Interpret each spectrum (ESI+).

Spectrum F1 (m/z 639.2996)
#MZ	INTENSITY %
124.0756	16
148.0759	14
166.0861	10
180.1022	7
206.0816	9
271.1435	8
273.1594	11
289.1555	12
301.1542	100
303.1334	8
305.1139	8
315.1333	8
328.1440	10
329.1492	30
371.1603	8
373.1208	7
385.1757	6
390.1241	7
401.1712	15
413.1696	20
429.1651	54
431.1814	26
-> Fragments with one fitting formula: 124.0756 C7H10NO+. Tentative formulas, best first: C33H43N4O9+ (score 0.11, explains 97%). RT = 4.8 min

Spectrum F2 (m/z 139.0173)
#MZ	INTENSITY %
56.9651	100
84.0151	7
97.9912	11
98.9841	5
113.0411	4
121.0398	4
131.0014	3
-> Reads as calcium adduct ion (CaC4H7N2O+). RT = 4.8 min

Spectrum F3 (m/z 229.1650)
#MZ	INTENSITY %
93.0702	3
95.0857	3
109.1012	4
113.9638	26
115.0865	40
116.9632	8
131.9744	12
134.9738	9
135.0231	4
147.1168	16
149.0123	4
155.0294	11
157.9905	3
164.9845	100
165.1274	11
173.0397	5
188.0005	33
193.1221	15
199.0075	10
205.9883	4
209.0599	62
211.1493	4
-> Composition C10H21N4O2+; not identified further. A better scan would help confirm this. Much of the strong signal is not assigned to this ion. RT = 4.8 min

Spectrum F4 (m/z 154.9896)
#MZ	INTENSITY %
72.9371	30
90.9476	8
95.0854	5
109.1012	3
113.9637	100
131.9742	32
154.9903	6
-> Likely inorganic or metal-containing ion. RT = 4.8 min

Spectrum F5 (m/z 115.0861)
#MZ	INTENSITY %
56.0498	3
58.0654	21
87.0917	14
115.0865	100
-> Tentatively 1,3-Dimethyl-2-imidazolidinone, CN1CCN(C)C1=O (C5H10N2O, [M+H]+). RT = 4.9 min.
Fragment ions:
  115.0865: C5H11N2O+ precursor
  87.0917: C4H11N2+ (CO lost)
  58.0654: C3H8N+ (C2H3NO lost)
  56.0498: C3H6N+ (C2H5NO lost)
Structure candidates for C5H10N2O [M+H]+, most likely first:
  1,3-Dimethyl-2-imidazolidinone, CN1CCN(C)C1=O: 0.68
  1-methylpiperazin-2-one, CN1CCNCC1=O: 0.07
  other: 0.25

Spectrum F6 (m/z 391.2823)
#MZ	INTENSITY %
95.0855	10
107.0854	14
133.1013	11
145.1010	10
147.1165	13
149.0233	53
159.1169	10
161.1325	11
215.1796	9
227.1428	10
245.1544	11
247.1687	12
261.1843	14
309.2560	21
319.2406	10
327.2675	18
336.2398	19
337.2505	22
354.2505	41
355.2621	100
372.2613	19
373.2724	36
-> Likely 12-Ketolithocholic acid, CC(CCC(=O)O)C1CCC2C3CCC4CC(O)CCC4(C)C3CC(=O)C12C or a close isomer (C24H38O4, [M+H]+). RT = 4.9 min.
Fragment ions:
  373.2724: C24H37O3+ (H2O lost)
  355.2621: C24H35O2+ (2 H2O lost)
  327.2675: C23H35O+ (CH2O2 + H2O lost)
  261.1843: C17H25O2+ (C7H14O2 lost)
  247.1687: C16H23O2+ (C8H16O2 lost)
  245.1544: C16H21O2+ (C8H18O2 lost)
  215.1796: C16H23+ (C8H16O4 lost)
  161.1325: C12H17+
  159.1169: C12H15+
  149.0233: C8H5O3+
  147.1165: C11H15+
  145.1010: C11H13+
  133.1013: C10H13+
  107.0854: C8H11+
  95.0855: C7H11+
Structure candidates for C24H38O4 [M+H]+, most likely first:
  12-Ketolithocholic acid, CC(CCC(=O)O)C1CCC2C3CCC4CC(O)CCC4(C)C3CC(=O)C12C: 0.27
  3beta-Hydroxy-11-oxo-5beta-cholan-24-oic Acid, CC(CCC(=O)O)C1CCC2C3CCC4CC(O)CCC4(C)C3C(=O)CC12C: 0.12
  3alpha,7beta-Dihydroxy-5beta-chol-22-en-24-oic Acid, CC(C=CC(=O)O)C1CCC2C3C(O)CC4CC(O)CCC4(C)C3CCC12C: 0.06
  7beta-Hydroxy-12-oxo-5beta-cholan-24-oic Acid, CC(CCC(=O)O)C1CCC2C3C(O)CC4CCCCC4(C)C3CC(=O)C12C: 0.05
  other: 0.50

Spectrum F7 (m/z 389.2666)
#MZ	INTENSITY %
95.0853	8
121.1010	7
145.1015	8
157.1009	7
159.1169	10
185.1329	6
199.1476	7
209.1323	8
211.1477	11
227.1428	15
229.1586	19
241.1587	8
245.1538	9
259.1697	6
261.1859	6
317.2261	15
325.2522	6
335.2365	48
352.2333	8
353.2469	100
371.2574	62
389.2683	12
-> Ion formula probably C24H37O4+. A better scan would help confirm this. RT = 4.9 min.
Fragment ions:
  389.2683: C24H37O4+ precursor
  371.2574: C24H35O3+ (H2O lost)
  353.2469: C24H33O2+ (2 H2O lost)
  335.2365: C24H31O+ (3 H2O lost)
  325.2522: C23H33O+ (CH2O2 + H2O lost)
  317.2261: C24H29+ (H8O4 lost)
  259.1697: C17H23O2+ (C7H14O2 lost)
  245.1538: C16H21O2+ (C8H16O2 lost)
  241.1587: C17H21O+ (C7H16O3 lost)
  229.1586: C16H21O+ (C8H16O3 lost)
  227.1428: C16H19O+ (C8H18O3 lost)
  211.1477: C16H19+ (C8H18O4 lost)
  209.1323: C16H17+ (C8H20O4 lost)
  199.1476: C15H19+ (C9H18O4 lost)
  185.1329: C14H17+
  159.1169: C12H15+
  157.1009: C12H13+
  145.1015: C11H13+
  121.1010: C9H13+
  95.0853: C7H11+

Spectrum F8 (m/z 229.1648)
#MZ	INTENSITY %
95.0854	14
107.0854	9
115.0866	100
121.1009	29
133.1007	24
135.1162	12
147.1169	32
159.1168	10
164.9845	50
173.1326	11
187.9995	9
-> Composition C10H21N4O2+; not identified further. A better scan would help confirm this. RT = 4.9 min.
Fragment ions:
  115.0866: C5H11N2O+ (C5H10N2O lost)
  107.0854: C8H11+ (C2H10N4O2 lost)
  95.0854: C7H11+ (C3H10N4O2 lost)

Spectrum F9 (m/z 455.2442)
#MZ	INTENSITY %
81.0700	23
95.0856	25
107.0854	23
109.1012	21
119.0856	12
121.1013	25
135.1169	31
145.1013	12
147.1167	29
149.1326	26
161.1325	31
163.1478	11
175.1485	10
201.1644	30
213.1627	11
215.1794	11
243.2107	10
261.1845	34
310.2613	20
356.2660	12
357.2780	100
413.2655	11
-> Likely CC(CCC(=O)O)C1CCC2C3CCC4CC(OS(=O)(=O)O)CCC4(C)C3CC(O)C12C or a close isomer (C24H40O7S, [M+H-H2O]+). Likely class: Steroids and steroid derivatives. RT = 4.9 min.
Fragment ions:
  357.2780: C24H37O2+ (H2O4S lost)
  261.1845: C17H25O2+ (C7H14O4S lost)
  243.2107: C18H27+
  215.1794: C16H23+
  201.1644: C15H21+
  175.1485: C13H19+
  163.1478: C12H19+
  161.1325: C12H17+
  149.1326: C11H17+
  147.1167: C11H15+
  145.1013: C11H13+
  135.1169: C10H15+
  121.1013: C9H13+
  119.0856: C9H11+
  109.1012: C8H13+
  107.0854: C8H11+
  95.0856: C7H11+
  81.0700: C6H9+
Structure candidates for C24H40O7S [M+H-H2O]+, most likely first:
  CC(CCC(=O)O)C1CCC2C3CCC4CC(OS(=O)(=O)O)CCC4(C)C3CC(O)C12C: 0.17
  deoxycholic acid sulfate, CC(CCC(=O)OS(=O)(=O)O)C1CCC2C3C(O)CC4CCCCC4(C)C3CC(O)C12C: 0.03
  other: 0.80

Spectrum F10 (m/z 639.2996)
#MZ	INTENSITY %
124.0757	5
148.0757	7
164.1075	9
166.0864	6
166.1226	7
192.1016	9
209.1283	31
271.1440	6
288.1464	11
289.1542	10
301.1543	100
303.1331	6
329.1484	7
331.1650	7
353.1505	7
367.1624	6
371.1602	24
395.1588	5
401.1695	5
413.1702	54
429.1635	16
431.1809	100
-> Fragments with one fitting formula: 166.1226 C10H16NO+, 166.0864 C9H12NO2+. RT = 5.0 min

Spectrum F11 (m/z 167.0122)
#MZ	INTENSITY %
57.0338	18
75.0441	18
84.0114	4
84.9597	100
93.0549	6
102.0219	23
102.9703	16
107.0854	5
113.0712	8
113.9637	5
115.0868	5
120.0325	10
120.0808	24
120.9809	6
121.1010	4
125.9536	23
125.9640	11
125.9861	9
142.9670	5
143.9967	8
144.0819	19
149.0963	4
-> Reads as calcium adduct ion (CaC5H7N2O2+). RT = 5.0 min

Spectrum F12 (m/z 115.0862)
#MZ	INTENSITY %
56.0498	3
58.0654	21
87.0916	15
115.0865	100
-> Tentatively 1,3-Dimethyl-2-imidazolidinone, CN1CCN(C)C1=O (C5H10N2O, [M+H]+). RT = 5.0 min.
Fragment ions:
  115.0865: C5H11N2O+ precursor
  87.0916: C4H11N2+ (CO lost)
  58.0654: C3H8N+ (C2H3NO lost)
  56.0498: C3H6N+ (C2H5NO lost)
Structure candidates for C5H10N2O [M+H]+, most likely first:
  1,3-Dimethyl-2-imidazolidinone, CN1CCN(C)C1=O: 0.68
  1-methylpiperazin-2-one, CN1CCNCC1=O: 0.07
  other: 0.25

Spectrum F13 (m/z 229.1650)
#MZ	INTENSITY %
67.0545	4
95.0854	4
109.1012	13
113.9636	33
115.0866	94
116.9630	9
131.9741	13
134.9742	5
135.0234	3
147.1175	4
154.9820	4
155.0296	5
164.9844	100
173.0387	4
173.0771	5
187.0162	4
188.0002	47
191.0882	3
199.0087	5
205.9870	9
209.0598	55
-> Composition C10H21N4O2+; not identified further. A better scan would help confirm this. Much of the strong signal is not assigned to this ion. RT = 5.0 min

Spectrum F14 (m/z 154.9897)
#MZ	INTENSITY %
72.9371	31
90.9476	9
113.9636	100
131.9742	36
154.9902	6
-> Likely inorganic or metal-containing ion. RT = 5.0 min

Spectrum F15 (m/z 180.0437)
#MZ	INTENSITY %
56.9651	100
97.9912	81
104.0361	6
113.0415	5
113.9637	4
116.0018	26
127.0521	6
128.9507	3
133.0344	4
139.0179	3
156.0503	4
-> Reads as calcium adduct ion (CaC6H10N3O+). RT = 5.0 min

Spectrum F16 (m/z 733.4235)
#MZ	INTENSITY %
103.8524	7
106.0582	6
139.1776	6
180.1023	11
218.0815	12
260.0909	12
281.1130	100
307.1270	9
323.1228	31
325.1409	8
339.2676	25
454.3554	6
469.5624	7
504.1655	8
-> Tentative formulas, best first: C39H61N2O11+ (score 0.11, explains 70%). RT = 5.1 min

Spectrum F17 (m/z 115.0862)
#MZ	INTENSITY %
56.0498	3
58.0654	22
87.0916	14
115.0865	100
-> Tentatively 1,3-Dimethyl-2-imidazolidinone, CN1CCN(C)C1=O (C5H10N2O, [M+H]+). RT = 5.1 min.
Fragment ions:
  115.0865: C5H11N2O+ precursor
  87.0916: C4H11N2+ (CO lost)
  58.0654: C3H8N+ (C2H3NO lost)
  56.0498: C3H6N+ (C2H5NO lost)
Structure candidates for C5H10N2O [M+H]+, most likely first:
  1,3-Dimethyl-2-imidazolidinone, CN1CCN(C)C1=O: 0.68
  1-methylpiperazin-2-one, CN1CCNCC1=O: 0.07
  other: 0.25

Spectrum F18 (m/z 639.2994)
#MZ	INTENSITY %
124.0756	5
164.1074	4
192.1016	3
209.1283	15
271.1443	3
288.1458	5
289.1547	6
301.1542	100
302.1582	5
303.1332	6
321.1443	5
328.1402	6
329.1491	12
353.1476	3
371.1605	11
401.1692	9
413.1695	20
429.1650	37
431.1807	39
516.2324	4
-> Fragments with one fitting formula: 124.0756 C7H10NO+. Tentative formulas, best first: C33H43N4O9+ (score 0.08, explains 96%). RT = 5.1 min

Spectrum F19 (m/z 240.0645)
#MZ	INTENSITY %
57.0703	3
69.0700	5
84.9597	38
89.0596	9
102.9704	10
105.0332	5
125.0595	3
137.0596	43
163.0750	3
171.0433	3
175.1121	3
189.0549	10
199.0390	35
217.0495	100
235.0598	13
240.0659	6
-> Reads as calcium adduct ion (CaC8H14N3O3+). RT = 5.1 min

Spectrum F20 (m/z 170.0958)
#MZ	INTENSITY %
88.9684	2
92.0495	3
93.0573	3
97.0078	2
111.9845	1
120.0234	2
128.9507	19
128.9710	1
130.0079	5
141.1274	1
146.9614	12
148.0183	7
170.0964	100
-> Ion formula probably C12H12N+. RT = 5.1 min

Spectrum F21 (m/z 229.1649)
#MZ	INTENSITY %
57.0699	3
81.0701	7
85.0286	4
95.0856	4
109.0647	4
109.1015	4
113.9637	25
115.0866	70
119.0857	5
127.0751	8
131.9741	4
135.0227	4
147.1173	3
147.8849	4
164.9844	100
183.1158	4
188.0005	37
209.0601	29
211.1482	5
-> Composition C10H21N4O2+; not identified further. A better scan would help confirm this. RT = 5.1 min

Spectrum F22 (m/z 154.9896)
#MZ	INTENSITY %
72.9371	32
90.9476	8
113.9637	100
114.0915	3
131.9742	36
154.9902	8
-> Likely inorganic or metal-containing ion. RT = 5.1 min

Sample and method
Organism or sample type: Panthera leo
Acquired on: Q Exactive
Run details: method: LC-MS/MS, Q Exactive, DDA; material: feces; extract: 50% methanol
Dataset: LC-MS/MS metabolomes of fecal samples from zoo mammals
